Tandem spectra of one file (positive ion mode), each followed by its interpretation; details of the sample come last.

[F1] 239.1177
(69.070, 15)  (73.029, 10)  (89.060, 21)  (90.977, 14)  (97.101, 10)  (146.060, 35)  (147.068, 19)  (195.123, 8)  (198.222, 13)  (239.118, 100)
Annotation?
Tentative composition C15H15N2O+. This scan alone may not settle the call. Elutes at 425 s.
Peak assignments: 69.070 C5H9+ loss of C10H6N2O; 146.060 C9H8NO+ loss of C6H7N; 147.068 C9H9NO+•; 239.118 precursor

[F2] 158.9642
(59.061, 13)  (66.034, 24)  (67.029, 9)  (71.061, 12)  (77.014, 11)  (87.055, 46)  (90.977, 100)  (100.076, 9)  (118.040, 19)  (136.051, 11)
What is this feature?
No formula scored well. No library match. Elutes at 437 s.

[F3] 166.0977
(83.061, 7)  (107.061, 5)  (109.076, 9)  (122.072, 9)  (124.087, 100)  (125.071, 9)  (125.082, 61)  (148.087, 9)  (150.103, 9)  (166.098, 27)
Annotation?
C8H12N3O+; most likely C8H11N3O as [M+H]+. No structure assigned. Elutes at 435 s.
Possible structures for C8H11N3O [M+H]+ (probability): N-(2,5-dimethylpyrimidin-4-yl)acetamide, CC(=O)Nc1nc(C)ncc1C (in silico) 0.09; CC(=O)Nc1cnc(C)nc1C (in silico) 0.04; CC(=O)Nc1nc(C)cnc1C (in silico) 0.04; not listed 0.83
Peak assignments: 83.061 C4H7N2+ loss of C4H5NO; 107.061 C6H7N2+ loss of C2H5NO; 109.076 C6H9N2+ loss of C2H3NO; 122.072 C6H8N3+ loss of C2H4O; 124.087 C6H10N3+ loss of C2H2O; 125.071 C6H9N2O+ loss of C2H3N; 148.087 C8H10N3+ loss of H2O; 166.098 precursor

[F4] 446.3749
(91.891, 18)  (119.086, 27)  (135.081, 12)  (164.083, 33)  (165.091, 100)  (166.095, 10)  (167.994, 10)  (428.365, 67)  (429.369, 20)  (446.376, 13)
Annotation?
Precursor loses H2O to 428.365. Formula candidates: C27H48N3O2+ 0.80; C25H53NO3P+ 0.11. The first would be C27H47N3O2 as [M+H]+. Assuming C27H48N3O2+: assigned ions: 428.365 C27H46N3O+, 165.091 C10H13O2+, 135.081 C9H11O+, 119.086 C9H11+. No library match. Elutes at 442 s.

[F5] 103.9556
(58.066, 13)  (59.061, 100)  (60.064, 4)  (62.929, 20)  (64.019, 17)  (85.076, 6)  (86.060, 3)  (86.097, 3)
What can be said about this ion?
No formula scored well. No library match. Elutes at 432 s.

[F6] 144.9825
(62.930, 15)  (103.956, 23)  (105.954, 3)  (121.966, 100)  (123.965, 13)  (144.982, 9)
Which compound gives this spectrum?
Likely inorganic or metal-containing ion. Elutes at 433 s.

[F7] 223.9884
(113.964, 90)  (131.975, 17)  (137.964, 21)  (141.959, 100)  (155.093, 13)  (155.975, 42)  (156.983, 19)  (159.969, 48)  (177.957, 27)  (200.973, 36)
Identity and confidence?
Likely inorganic or metal-containing ion. Elutes at 440 s.

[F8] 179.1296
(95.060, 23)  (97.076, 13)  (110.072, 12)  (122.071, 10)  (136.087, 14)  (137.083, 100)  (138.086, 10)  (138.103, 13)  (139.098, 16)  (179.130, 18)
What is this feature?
C9H15N4+; most likely C9H14N4 as [M+H]+. No structure assigned. Elutes at 440 s.
Peak assignments: 95.060 C5H7N2+ loss of C4H8N2; 97.076 C5H9N2+ loss of C4H6N2; 110.072 C5H8N3+ loss of C4H7N; 122.071 C6H8N3+ loss of C3H7N; 136.087 C7H10N3+ loss of C2H5N; 137.083 C6H9N4+ loss of C3H6; 138.103 C7H12N3+ loss of C2H3N; 139.098 C6H11N4+ loss of C3H4; 179.130 precursor

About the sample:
Source: Homo sapiens
Mass spectrometer: Q Exactive
Study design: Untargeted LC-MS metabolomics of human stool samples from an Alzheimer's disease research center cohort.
This injection: material: stool
Dataset: U19 Stanford ADRC Samples
Tags: metabolomics, stool samples
